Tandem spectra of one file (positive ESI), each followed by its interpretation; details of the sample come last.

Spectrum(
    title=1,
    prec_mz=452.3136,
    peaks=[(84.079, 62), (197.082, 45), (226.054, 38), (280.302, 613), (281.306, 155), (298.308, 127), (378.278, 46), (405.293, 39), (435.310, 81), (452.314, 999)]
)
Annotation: Best ion formula, uncertain: C22H47NO6P+. Elutes at 8.2 min.

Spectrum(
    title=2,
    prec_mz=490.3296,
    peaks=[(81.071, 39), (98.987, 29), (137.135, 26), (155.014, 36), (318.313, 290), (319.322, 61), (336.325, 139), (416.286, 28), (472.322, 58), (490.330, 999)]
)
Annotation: Best ion formula, uncertain: C25H49NO6P+. This scan alone may not settle the call. Elutes at 8.2 min.

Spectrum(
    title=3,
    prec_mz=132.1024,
    peaks=[(86.098, 509, "C5H12N+ loss of CH2O2"), (90.904, 43), (97.019, 74), (98.010, 62), (106.015, 53), (110.914, 49), (115.961, 37), (118.023, 74), (132.103, 999, "C6H14NO2+ precursor")]
)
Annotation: [M+H]+ of C6H13NO2; a weak lead is Leucine, CC(C)CC(N)C(=O)O or something close to it. Likely class: Carboxylic acids and derivatives. Elutes at 8.3 min.
Structure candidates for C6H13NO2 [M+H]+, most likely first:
- Leucine, CC(C)CC(N)C(=O)O, p=0.50
- Isoleucine, CCC(C)C(N)C(=O)O, p=0.07
- none of these, p=0.43

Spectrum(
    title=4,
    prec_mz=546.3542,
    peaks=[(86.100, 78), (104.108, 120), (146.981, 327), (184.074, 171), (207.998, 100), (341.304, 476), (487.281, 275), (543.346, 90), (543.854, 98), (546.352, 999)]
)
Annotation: Best ion formula, uncertain: C26H54NNaO7P+. This scan alone may not settle the call. Elutes at 8.3 min.

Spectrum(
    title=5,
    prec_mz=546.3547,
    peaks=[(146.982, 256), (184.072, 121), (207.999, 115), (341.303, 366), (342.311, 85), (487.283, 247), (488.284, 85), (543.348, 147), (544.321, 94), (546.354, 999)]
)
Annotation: Composition C26H54NNaO7P+; not identified further. Elutes at 8.3 min.

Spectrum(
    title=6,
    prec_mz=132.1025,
    peaks=[(74.932, 42), (86.097, 999, "C5H12N+ loss of CH2O2"), (88.007, 127), (90.056, 120, "C3H8NO2+ loss of C3H6"), (112.028, 102), (113.965, 63), (115.966, 70), (132.102, 605, "C6H14NO2+ precursor")]
)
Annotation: [M+H]+ of C6H13NO2; a weak lead is Leucine, CC(C)CC(N)C(=O)O or something close to it. Likely class: Carboxylic acids and derivatives. This scan alone may not settle the call. Elutes at 8.3 min.
Structure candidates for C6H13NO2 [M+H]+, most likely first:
- Leucine, CC(C)CC(N)C(=O)O, p=0.52
- Isoleucine, CCC(C)C(N)C(=O)O, p=0.04
- none of these, p=0.44

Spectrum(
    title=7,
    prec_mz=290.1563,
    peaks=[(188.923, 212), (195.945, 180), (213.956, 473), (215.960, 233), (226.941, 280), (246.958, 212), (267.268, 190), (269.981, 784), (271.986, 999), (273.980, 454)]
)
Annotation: No confident formula. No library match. Elutes at 8.4 min.

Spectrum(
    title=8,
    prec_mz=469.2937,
    peaks=[(83.087, 74), (97.104, 53), (98.985, 195, "H4O4P+"), (155.011, 999, "C3H8O5P+"), (173.020, 208), (229.048, 458, "C6H14O7P+"), (230.053, 30), (297.278, 41), (395.257, 125, "C19H40O6P+ loss of C3H6O2"), (469.294, 616)]
)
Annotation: Likely the lipid LPG O-16:1 (C22H45O8P, [M+H]+). This scan alone may not settle the call. Elutes at 8.4 min.

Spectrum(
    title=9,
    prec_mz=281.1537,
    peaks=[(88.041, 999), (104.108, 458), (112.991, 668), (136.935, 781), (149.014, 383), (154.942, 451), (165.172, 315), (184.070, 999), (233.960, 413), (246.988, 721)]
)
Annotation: Small ions: 104.108 C5H14NO+. No confident formula. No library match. Elutes at 8.4 min.

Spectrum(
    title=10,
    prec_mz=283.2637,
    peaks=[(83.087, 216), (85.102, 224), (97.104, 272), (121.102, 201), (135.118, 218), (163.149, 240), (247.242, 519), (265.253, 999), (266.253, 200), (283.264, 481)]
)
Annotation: Composition C18H35O2+; not identified further. This scan alone may not settle the call. Elutes at 8.5 min.

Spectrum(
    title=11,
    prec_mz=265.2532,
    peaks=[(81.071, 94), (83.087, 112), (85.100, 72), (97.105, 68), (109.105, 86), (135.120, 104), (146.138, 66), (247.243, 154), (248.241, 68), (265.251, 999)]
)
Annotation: Neutral losses: H2O to 247.243. Small ions: 81.071 C6H9+. No confident formula. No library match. Elutes at 8.5 min.

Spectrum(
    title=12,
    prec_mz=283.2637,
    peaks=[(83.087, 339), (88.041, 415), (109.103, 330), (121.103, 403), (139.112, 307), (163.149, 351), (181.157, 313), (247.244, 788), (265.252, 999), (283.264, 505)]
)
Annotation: Composition C18H35O2+; not identified further. Much of the strong signal is not assigned to this ion. Elutes at 8.5 min.

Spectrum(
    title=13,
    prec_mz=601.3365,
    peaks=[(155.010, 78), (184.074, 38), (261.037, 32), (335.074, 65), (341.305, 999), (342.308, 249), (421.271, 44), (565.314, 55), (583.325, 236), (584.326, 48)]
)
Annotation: Composition C27H54O12P+; not identified further. Elutes at 8.6 min.

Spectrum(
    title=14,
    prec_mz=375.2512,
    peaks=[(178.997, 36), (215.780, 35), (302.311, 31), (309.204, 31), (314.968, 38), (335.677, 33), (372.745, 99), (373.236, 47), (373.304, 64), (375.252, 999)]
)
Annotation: Best ion formula, uncertain: C21H36NaO4+. This scan alone may not settle the call. Elutes at 8.6 min.

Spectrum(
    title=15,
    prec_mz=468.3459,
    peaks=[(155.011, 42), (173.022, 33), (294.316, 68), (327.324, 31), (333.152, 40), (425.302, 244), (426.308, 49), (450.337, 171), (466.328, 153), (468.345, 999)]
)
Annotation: Composition C23H51NO6P+; not identified further. This scan alone may not settle the call. Elutes at 8.6 min.

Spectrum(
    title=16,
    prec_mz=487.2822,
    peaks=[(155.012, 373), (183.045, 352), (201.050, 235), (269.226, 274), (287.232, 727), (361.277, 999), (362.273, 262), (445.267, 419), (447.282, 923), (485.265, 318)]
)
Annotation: Best ion formula, uncertain: C25H44O7P+. This scan alone may not settle the call. Elutes at 8.6 min.

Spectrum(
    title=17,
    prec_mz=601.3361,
    peaks=[(155.010, 99, "C3H8O5P+"), (173.020, 44), (184.074, 36), (335.072, 87), (341.305, 999, "C21H41O3+"), (342.309, 213), (421.271, 54), (565.314, 51, "C27H50O10P+ loss of 2 H2O"), (583.325, 186, "C27H52O11P+ loss of H2O"), (584.328, 47)]
)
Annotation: Likely the lipid LPI 18:0 (C27H53O12P, [M+H]+). Elutes at 8.6 min.

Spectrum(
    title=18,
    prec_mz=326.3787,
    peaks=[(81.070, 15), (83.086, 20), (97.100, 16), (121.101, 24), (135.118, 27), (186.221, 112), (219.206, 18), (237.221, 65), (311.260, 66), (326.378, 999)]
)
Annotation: Best ion formula, uncertain: C22H48N+. This scan alone may not settle the call. Elutes at 8.7 min.

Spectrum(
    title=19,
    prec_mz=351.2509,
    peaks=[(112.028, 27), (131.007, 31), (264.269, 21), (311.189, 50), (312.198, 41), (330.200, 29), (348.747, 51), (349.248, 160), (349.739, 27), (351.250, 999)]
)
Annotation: Composition C19H36NaO4+; not identified further. This ion alone may not settle the call. Elutes at 8.7 min.

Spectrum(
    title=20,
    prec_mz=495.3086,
    peaks=[(98.984, 221, "H4O4P+"), (123.118, 55, "C9H15+"), (155.010, 999, "C3H8O5P+"), (173.021, 308, "C3H10O6P+"), (229.047, 723, "C6H14O7P+"), (230.048, 60), (247.058, 288, "C6H16O8P+"), (327.296, 51), (355.316, 52), (495.309, 620, "C24H48O8P+ precursor")]
)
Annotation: Tentatively the lipid LPG O-18:2 (C24H47O8P, [M+H]+). This scan alone may not settle the call. Elutes at 8.7 min.

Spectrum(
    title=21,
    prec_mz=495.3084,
    peaks=[(81.073, 81), (98.986, 276), (155.010, 983, "C3H8O5P+"), (173.021, 355, "C3H10O6P+"), (229.047, 771, "C6H14O7P+"), (245.044, 53), (247.057, 255), (305.282, 52), (327.287, 75), (495.309, 999, "C24H48O8P+ precursor")]
)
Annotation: Tentatively the lipid LPG O-18:2 (C24H47O8P, [M+H]+). This scan alone may not settle the call. Elutes at 8.7 min.

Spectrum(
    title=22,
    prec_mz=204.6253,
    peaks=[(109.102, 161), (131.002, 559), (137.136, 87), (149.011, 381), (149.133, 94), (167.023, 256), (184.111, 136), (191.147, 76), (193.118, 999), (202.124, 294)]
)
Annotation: No confident formula. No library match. Elutes at 8.7 min.

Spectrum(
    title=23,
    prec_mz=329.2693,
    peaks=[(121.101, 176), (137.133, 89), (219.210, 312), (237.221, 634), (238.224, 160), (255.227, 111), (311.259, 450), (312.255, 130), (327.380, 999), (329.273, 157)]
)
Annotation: Composition C19H37O4+; not identified further. Elutes at 8.7 min.

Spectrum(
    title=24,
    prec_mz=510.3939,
    peaks=[(86.097, 80, "C5H12N+"), (104.108, 529, "C5H14NO+"), (125.001, 147, "C2H6O4P+"), (155.013, 40), (184.073, 450, "C5H15NO4P+"), (240.098, 52), (348.242, 68), (367.321, 58, "C23H43O3+"), (508.381, 519), (510.393, 999, "C26H57NO6P+ precursor")]
)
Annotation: Likely formula C26H56NO6P ([M+H]+, ion C26H57NO6P+). Likely class: Glycerophospholipids. Elutes at 8.7 min.

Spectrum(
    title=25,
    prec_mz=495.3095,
    peaks=[(95.086, 59, "C7H11+"), (98.986, 198), (109.103, 58), (123.119, 64), (155.011, 999, "C3H8O5P+"), (173.021, 371), (184.077, 55), (229.047, 645, "C6H14O7P+"), (247.058, 207, "C6H16O8P+"), (495.309, 674, "C24H48O8P+ precursor")]
)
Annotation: Likely the lipid LPG O-18:2 (C24H47O8P, [M+H]+). Elutes at 8.7 min.

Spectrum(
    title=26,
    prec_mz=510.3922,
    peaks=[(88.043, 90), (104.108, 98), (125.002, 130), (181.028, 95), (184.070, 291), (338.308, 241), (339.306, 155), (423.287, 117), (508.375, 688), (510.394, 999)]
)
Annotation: Likely formula C26H56NO6P ([M+H]+, ion C26H57NO6P+). Elutes at 8.8 min.

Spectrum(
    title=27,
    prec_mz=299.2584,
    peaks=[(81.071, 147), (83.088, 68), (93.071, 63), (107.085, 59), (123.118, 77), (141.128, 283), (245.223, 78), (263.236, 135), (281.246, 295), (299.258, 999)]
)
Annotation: Composition C18H35O3+; not identified further. This scan alone may not settle the call. Elutes at 8.8 min.

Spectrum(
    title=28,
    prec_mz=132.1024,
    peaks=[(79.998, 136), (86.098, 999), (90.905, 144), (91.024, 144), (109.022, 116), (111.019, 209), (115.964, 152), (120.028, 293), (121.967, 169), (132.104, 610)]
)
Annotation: Neutral losses: CH2O2 to 86.098. No confident formula. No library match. Elutes at 8.8 min.

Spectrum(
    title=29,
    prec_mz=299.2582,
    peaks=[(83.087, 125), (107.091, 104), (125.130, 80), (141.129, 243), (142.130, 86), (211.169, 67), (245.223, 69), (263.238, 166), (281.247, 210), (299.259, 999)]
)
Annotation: Composition C18H35O3+; not identified further. Elutes at 8.8 min.

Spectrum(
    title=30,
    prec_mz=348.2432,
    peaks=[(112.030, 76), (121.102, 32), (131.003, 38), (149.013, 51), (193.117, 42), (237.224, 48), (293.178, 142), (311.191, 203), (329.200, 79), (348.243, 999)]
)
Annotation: Small ions: 121.102 C9H13+. No confident formula. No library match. Elutes at 8.8 min.

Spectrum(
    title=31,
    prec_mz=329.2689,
    peaks=[(97.102, 110, "C7H13+"), (121.103, 176), (135.111, 112), (219.212, 299, "C16H27+"), (237.222, 999, "C16H29O+ loss of C3H8O3"), (238.221, 166), (255.231, 143), (311.260, 463), (312.258, 130), (329.273, 269, "C19H37O4+ precursor")]
)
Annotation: Tentatively the lipid MG 16:1 (C19H36O4, [M+H]+). This scan alone may not settle the call. Elutes at 8.8 min.

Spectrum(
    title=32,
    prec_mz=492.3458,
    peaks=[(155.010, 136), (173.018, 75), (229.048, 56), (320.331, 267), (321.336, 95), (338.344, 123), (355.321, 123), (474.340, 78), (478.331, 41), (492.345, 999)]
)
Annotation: Tentatively the lipid LPE O-20:2 (C25H50NO6P, [M+H]+). Elutes at 8.9 min.

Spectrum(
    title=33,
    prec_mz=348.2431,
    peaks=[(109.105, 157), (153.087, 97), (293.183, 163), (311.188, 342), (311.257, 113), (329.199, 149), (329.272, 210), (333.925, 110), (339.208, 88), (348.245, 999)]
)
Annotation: No confident formula. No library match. Elutes at 8.9 min.

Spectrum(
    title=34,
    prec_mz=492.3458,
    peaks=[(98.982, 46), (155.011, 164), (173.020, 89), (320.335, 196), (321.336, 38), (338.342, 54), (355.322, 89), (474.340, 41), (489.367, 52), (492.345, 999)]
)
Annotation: Composition C25H51NO6P+; not identified further. This scan alone may not settle the call. Elutes at 8.9 min.

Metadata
Source: Mus musculus
MS platform: maXis
Preparation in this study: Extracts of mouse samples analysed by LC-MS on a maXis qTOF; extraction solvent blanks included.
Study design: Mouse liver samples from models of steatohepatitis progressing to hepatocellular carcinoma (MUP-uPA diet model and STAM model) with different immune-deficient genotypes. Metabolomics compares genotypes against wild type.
Genotype: wild type
Model: MUP-uPA
Project: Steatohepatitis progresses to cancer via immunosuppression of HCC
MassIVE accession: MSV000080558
